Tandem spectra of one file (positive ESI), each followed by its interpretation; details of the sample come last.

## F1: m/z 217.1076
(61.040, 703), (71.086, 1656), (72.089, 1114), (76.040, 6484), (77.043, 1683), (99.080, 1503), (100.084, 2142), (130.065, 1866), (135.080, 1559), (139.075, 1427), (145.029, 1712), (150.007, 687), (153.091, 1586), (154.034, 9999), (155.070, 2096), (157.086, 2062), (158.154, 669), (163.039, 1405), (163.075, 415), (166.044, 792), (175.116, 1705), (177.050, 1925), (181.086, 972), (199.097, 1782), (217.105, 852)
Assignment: Neutral losses: H2O to 199.097, C2H4O2 to 157.086, CH2O2 + H2O to 153.091. Small ions: 157.086 C8H13O3+, 155.070 C8H11O3+, 130.065 C9H8N+, 99.080 C6H11O+, 71.086 C5H11+. Commonly read as 130.065 (indole methylene), though other structures fit. RT 2.1 min.

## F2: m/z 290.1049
(61.040, 1212), (67.055, 495) "C5H7+", (76.022, 975) "C2H6NS+", (79.054, 474) "C6H7+", (81.070, 1280) "C6H9+", (85.065, 1675) "C5H9O+", (93.070, 464) "C7H9+", (95.049, 506) "C6H7O+", (105.070, 639) "C8H9+", (107.085, 1666) "C8H11+", (109.065, 1203) "C7H9O+", (111.044, 724) "C6H7O2+", (117.070, 1986) "C9H9+", (118.032, 1113) "C4H8NOS+", (121.101, 1205) "C9H13+", (122.027, 9999) "C3H8NO2S+", (127.075, 2766) "C7H11O2+", (130.050, 756) "C5H8NO3+", (131.086, 2766) "C10H11+", (133.101, 580) "C10H13+", (135.080, 2563) "C9H11O+", (146.027, 904) "C5H8NO2S+", (149.096, 3442) "C10H13O+", (159.081, 1765) "C11H11O+", (164.037, 5449) "C5H10NO3S+", (167.107, 1168) "C10H15O2+", (177.091, 8471) "C11H13O2+", (178.094, 1091), (184.078, 702) "C9H14NOS+", (195.102, 6454) "C11H15O3+", (196.105, 790), (213.112, 3576) "C11H17O4+", (248.091, 553), (273.115, 5292), (274.119, 914)
Assignment: Tentative composition C12H20NO5S+. RT 2.3 min.

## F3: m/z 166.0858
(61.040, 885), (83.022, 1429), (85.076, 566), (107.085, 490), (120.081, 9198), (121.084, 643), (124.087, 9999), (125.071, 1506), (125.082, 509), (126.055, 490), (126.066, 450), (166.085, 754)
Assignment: The ion is C9H12NO2+. May be an in-source fragment. RT 2.2 min.

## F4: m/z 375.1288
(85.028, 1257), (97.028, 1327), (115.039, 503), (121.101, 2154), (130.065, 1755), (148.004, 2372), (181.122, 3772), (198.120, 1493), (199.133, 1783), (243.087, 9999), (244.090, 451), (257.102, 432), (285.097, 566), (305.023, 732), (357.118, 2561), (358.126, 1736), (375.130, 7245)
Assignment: Formula candidates: C17H19N4O6+, score 0.15. Neutral losses: H2O to 357.118, C5H8O4 to 243.087. Small ions: 130.065 C9H8N+, 121.101 C9H13+, 115.039 C5H7O3+, 97.028 C5H5O2+, 85.028 C4H5O2+. Commonly read as 130.065 (indole methylene), though other structures fit. RT 2.1 min.

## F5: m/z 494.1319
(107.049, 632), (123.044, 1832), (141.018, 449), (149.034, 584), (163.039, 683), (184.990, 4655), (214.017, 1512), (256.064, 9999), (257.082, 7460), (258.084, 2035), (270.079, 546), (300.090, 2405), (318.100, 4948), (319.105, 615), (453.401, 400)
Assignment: Neutral losses: C6H8O6 to 318.100. Small ions: 123.044 C7H7O2+, 107.049 C7H7O+. RT 2.4 min.

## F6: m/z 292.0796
(61.040, 2522), (67.054, 1067) "C5H7+", (71.049, 1023) "C4H7O+", (81.070, 1299) "C6H9+", (83.086, 782) "C6H11+", (85.065, 848) "C5H9O+", (91.054, 818) "C7H7+", (93.070, 1076) "C7H9+", (95.049, 1149) "C6H7O+", (95.085, 948) "C7H11+", (97.065, 792) "C6H9O+", (105.034, 1334) "C7H5O+", (107.086, 828) "C8H11+", (109.101, 3313) "C8H13+", (119.085, 1149) "C9H11+", (121.101, 4694) "C9H13+", (123.117, 2512) "C9H15+", (125.096, 3232) "C8H13O+", (127.112, 1117), (130.050, 1250) "C5H8NO3+", (133.101, 5239) "C10H13+", (139.076, 879) "C8H11O2+", (141.093, 882), (143.095, 1329), (143.106, 6093), (188.107, 2654), (189.164, 1463), (221.154, 1124), (235.059, 843) "C10H12NaO5+", (239.164, 853), (250.106, 935), (251.090, 1036), (251.123, 1883), (255.214, 2459), (273.226, 1001), (292.078, 9999) "C12H15NNaO6+ precursor"
Assignment: C12H15NNaO6+; most likely C12H15NO6 as [M+Na]+. No structure assigned. Another ion of the same compound would help confirm this. RT 2.3 min.

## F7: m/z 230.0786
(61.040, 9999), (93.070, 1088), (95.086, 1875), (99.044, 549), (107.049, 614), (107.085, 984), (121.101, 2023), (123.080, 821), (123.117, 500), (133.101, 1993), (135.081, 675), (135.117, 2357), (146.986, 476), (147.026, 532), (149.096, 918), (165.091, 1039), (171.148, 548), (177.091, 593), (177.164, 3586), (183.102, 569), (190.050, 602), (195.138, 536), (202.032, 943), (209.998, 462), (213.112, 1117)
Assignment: The ion is C11H13NNaO3+. Another ion of the same compound would help confirm this. Some main peaks are unassigned, so the spectrum may be mixed. RT 2.3 min.

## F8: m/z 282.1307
(61.040, 64), (83.061, 86), (128.017, 98), (169.061, 308), (200.128, 261) "C10H18NO3+", (219.099, 97) "C11H16NaO3+", (222.089, 74), (222.110, 1567) "C10H17NNaO3+", (223.114, 176), (282.131, 9999) "C12H21NNaO5+ precursor"
Assignment: Tentative composition C12H21NNaO5+. RT 2.3 min.

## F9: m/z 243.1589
(61.040, 9999), (76.040, 585), (81.070, 1268) "C6H9+", (93.070, 458) "C7H9+", (95.085, 409) "C7H11+", (105.070, 1588) "C8H9+", (107.086, 2315) "C8H11+", (109.101, 450) "C8H13+", (116.975, 1946), (119.085, 2634) "C9H11+", (120.089, 434), (121.101, 2352) "C9H13+", (123.117, 4321) "C9H15+", (132.969, 3838), (133.101, 1151) "C10H13+", (139.112, 2636) "C9H15O+", (149.096, 1330) "C10H13O+", (150.981, 486), (151.112, 485) "C10H15O+", (155.985, 424), (160.964, 6118), (161.132, 7655) "C12H17+", (162.136, 614), (165.091, 442) "C10H13O2+", (167.107, 5136) "C10H15O2+", (168.111, 1378), (173.996, 631), (178.975, 4528), (179.106, 515) "C11H15O2+", (179.143, 3244) "C12H19O+", (189.127, 466) "C13H17O+", (201.990, 4345), (207.102, 575), (207.138, 2020) "C13H19O2+", (225.148, 4841) "C13H21O3+", (226.150, 490)
Assignment: C13H23O4+; most likely C13H22O4 as [M+H]+. No structure assigned. RT 2.4 min.

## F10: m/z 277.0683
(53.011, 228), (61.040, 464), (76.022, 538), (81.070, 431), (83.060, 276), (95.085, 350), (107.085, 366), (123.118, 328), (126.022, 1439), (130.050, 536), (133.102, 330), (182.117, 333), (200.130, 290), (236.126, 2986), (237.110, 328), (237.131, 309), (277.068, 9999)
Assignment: Small ions: 130.050 C5H8NO3+, 107.085 C8H11+, 95.085 C7H11+, 83.060 C4H7N2+, 81.070 C6H9+. RT 2.3 min.

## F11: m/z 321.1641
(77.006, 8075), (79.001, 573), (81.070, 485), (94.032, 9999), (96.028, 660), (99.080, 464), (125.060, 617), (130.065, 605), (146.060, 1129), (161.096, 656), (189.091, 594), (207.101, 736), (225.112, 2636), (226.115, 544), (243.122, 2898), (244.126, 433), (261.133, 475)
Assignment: Small ions: 130.065 C9H8N+, 125.060 C7H9O2+. RT 2.1 min.

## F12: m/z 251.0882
(59.050, 589) "C3H7O+", (61.040, 700), (81.070, 659) "C6H9+", (104.044, 482), (111.114, 623), (125.095, 731) "C8H13O+", (143.107, 525) "C8H15O2+", (251.088, 9999) "C11H16NaO5+ precursor"
Assignment: Tentative composition C11H16NaO5+. Another ion of the same compound would help confirm this. RT 2.3 min.

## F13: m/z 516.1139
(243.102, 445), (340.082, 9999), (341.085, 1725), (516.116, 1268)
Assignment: Formula candidates: C16H28N3O12P2+, score 0.43. Neutral losses: C6H8O6 to 340.082. RT 2.4 min.

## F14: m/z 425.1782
(61.040, 518), (213.123, 456), (249.146, 9999) "C13H22NaO3+", (250.149, 1720), (330.137, 514), (425.176, 3950) "C19H30NaO9+ precursor"
Assignment: C19H30NaO9+; most likely C19H30O9 as [M+Na]+. No structure assigned. Another ion of the same compound would help confirm this. RT 2.2 min.

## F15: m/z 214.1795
(71.086, 3425) "C5H11+", (76.040, 9999) "C2H6NO2+", (99.080, 4272) "C6H11O+", (174.112, 2141)
Assignment: C12H24NO2+; most likely C12H23NO2 as [M+H]+. No structure assigned. RT 2.1 min.

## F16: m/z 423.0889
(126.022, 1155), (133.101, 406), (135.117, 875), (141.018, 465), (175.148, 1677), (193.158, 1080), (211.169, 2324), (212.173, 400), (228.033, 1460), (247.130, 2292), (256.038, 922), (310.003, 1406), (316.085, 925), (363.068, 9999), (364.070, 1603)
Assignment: Formula candidates: C15H23N2O8S2+, score 0.61. Under C15H23N2O8S2+: fragments: 363.068 C13H19N2O6S2+, 316.085 C13H18NO6S+, 310.003 C9H12NO7S2+, 228.033 C9H10NO4S+, 211.169 C13H23O2+, 193.158 C13H21O+, 175.148 C13H19+, 141.018 C6H5O4+, 135.117 C10H15+, 133.101 C10H13+, 126.022 C2H8NO3S+. Neutral losses: C2H4O2 to 363.068. RT 2.4 min.

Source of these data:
Organism or sample type: Rattus norvegicus
Instrument: Q Exactive
Preparation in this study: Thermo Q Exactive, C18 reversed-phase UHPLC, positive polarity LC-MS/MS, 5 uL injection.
Method: C18 RP-UHPLC, Q Exactive, positive mode
Material: urine
